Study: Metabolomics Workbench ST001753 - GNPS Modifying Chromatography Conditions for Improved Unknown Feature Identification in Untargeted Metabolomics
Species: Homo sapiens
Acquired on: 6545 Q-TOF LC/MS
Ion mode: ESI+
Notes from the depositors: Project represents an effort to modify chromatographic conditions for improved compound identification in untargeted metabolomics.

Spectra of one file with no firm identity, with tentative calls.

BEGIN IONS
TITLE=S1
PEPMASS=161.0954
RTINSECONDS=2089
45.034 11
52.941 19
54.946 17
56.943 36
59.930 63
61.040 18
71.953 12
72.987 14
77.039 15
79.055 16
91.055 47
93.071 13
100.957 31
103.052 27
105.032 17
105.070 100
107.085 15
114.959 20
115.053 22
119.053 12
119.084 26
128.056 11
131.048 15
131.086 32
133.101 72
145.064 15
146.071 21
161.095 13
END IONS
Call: Tentative composition C11H13O+.

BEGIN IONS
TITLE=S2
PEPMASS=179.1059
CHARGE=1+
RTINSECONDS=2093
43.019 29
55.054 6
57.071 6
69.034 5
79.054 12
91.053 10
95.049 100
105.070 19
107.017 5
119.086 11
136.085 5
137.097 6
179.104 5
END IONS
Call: Likely formula C11H14O2 ([M+H]+, ion C11H15O2+). Confidence 0.83.
Peak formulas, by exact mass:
- m/z 43.019 C2H3O+
- m/z 55.054 C4H7+
- m/z 57.071 C4H9+
- m/z 69.034 C4H5O+
- m/z 79.054 C6H7+
- m/z 91.053 C7H7+
- m/z 95.049 C6H7O+
- m/z 105.070 C8H9+
- m/z 119.086 C9H11+
- m/z 137.097 C9H13O+

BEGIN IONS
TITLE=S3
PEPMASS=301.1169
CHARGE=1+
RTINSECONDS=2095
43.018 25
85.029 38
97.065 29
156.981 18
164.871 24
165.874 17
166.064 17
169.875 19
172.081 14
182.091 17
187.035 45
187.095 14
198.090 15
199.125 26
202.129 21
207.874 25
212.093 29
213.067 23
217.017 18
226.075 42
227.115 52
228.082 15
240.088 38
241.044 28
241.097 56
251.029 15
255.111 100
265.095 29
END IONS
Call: Losses from the precursor: 2 H2O to 265.095, CH2O2 to 255.111, C2H2O3 to 227.115. Low-mass fragments fit 97.065 C6H9O+, 85.029 C4H5O2+, 43.018 C2H3O+.

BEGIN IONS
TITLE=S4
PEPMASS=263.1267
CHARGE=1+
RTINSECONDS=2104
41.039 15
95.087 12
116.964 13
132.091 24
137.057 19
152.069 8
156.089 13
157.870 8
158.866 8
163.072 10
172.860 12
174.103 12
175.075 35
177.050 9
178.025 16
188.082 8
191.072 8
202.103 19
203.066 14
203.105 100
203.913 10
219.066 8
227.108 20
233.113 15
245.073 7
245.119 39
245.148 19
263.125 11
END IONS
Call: Tentative composition C15H19O4+.

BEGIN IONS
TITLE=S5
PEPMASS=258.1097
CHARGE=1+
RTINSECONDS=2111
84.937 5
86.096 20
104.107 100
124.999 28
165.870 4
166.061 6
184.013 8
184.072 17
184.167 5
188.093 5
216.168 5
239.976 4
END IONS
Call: Low-mass fragments fit 104.107 C5H14NO+, 86.096 C5H12N+. Formula candidates: C8H21NO6P+ 0.39. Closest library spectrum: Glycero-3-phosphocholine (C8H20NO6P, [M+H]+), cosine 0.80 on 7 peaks; too weak to name it.

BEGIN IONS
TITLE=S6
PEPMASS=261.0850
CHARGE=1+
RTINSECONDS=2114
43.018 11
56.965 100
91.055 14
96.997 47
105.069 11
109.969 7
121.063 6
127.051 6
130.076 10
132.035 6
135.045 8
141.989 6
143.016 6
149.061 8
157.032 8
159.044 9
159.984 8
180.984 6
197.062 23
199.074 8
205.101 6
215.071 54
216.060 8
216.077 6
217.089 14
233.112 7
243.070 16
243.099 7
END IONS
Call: Low-mass fragments fit 105.069 C8H9+, 43.018 C2H3O+.

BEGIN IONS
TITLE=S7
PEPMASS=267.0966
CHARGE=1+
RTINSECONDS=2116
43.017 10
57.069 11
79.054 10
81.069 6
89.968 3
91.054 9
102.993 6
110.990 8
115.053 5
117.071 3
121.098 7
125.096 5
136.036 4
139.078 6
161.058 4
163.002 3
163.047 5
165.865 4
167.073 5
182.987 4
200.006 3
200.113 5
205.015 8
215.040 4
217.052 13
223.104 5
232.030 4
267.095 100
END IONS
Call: Low-mass fragments fit 125.096 C8H13O+, 91.054 C7H7+, 79.054 C6H7+, 43.017 C2H3O+.

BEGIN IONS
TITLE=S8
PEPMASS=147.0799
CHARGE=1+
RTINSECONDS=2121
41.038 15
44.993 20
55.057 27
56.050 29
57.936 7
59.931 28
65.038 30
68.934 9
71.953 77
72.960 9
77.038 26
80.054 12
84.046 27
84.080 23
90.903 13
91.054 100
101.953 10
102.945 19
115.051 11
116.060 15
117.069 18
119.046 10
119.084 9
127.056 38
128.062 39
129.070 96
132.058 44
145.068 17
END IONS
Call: Losses from the precursor: H2O to 129.070, CH2O to 117.069. Low-mass fragments fit 129.070 C10H9+, 91.054 C7H7+, 77.038 C6H5+, 65.038 C5H5+, 41.038 C3H5+.

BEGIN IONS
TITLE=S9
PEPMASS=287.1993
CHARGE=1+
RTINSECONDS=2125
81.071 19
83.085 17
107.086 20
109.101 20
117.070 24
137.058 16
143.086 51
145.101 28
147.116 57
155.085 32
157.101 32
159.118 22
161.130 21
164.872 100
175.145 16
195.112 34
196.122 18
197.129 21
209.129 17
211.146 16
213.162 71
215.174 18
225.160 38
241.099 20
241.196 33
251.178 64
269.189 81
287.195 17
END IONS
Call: Losses from the precursor: H2O to 269.189, 2 H2O to 251.178. Low-mass fragments fit 157.101 C12H13+, 155.085 C12H11+, 145.101 C11H13+, 117.070 C9H9+, 109.101 C8H13+, 83.085 C6H11+.

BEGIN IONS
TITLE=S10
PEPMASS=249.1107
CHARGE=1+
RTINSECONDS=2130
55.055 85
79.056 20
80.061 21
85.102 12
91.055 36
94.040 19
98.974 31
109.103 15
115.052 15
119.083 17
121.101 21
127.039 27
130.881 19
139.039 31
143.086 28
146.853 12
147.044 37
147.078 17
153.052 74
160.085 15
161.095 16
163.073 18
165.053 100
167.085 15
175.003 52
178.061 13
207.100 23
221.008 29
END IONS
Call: Losses from the precursor: C2H2O to 207.100. Low-mass fragments fit 143.086 C11H11+, 139.039 C7H7O3+, 127.039 C6H7O3+, 121.101 C9H13+, 94.040 C4H4N3+.

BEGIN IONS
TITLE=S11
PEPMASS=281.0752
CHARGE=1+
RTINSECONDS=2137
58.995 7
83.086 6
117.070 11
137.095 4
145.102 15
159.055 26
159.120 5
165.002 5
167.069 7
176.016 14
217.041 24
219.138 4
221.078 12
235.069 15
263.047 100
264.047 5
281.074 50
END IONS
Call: Losses from the precursor: CH2O2 to 235.069. Low-mass fragments fit 83.086 C6H11+.

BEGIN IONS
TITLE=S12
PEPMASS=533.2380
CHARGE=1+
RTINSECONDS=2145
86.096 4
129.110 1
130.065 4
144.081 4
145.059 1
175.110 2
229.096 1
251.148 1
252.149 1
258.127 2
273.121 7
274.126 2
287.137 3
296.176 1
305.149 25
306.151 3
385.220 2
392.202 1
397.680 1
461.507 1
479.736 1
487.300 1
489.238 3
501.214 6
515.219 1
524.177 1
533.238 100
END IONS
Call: Low-mass fragments fit 144.081 C10H10N+, 130.065 C9H8N+, 86.096 C5H12N+.

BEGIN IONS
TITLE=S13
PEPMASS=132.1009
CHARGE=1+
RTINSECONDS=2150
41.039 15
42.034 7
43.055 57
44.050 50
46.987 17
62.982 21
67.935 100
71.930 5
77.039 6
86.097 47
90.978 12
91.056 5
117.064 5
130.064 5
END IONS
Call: Losses from the precursor: CH2O2 to 86.097. Low-mass fragments fit 86.097 C5H12N+, 42.034 C2H4N+, 41.039 C3H5+.

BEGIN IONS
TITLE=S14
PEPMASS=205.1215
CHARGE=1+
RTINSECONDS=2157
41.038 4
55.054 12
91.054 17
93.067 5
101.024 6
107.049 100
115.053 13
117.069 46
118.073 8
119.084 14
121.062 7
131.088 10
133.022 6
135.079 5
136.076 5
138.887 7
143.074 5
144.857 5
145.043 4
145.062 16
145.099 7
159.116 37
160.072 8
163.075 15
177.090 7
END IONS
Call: Losses from the precursor: C3H6 to 163.075, CH2O2 to 159.116. Formula candidates: C13H17O2+ 0.93. Assuming C13H17O2+: fragments: 177.090 C11H13O2+, 163.075 C10H11O2+, 159.116 C12H15+, 135.079 C9H11O+, 117.069 C9H9+, 107.049 C7H7O+, 91.054 C7H7+, 55.054 C4H7+, 41.038 C3H5+.

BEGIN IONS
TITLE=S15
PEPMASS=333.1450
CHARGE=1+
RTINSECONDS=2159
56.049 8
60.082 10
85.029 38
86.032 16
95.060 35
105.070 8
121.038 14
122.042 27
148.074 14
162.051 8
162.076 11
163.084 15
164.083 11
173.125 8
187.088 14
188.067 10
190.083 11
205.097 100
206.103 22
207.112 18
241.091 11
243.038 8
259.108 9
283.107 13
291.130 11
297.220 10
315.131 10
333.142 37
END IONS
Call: Losses from the precursor: C6H10O4 to 187.088. Low-mass fragments fit 95.060 C5H7N2+, 85.029 C4H5O2+, 56.049 C3H6N+. Formula candidates: C17H21N2O5+ 0.16.

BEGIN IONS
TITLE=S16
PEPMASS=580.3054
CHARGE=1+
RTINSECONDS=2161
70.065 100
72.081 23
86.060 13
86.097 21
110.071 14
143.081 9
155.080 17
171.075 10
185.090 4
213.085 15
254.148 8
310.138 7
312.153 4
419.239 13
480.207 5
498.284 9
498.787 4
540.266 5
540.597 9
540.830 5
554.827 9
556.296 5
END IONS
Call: Low-mass fragments fit 143.081 C6H11N2O2+, 110.071 C5H8N3+, 86.097 C5H12N+, 86.060 C4H8NO+, 72.081 C4H10N+, 70.065 C4H8N+.

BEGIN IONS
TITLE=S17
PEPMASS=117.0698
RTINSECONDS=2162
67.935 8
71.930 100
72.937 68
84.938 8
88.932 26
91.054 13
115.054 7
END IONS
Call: The ion is C9H9+. May be an in-source fragment. Some main peaks are unassigned, so the spectrum may be mixed.

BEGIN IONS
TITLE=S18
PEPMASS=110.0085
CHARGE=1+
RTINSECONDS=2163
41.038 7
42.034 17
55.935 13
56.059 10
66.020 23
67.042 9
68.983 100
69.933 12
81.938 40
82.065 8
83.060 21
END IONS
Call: Reads as inorganic or metal-containing ion. Confidence 0.80.

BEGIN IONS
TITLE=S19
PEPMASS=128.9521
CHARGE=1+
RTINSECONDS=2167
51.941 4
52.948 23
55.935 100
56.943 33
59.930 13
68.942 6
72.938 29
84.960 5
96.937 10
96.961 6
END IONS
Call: Reads as inorganic or metal-containing ion. Confidence 0.80.
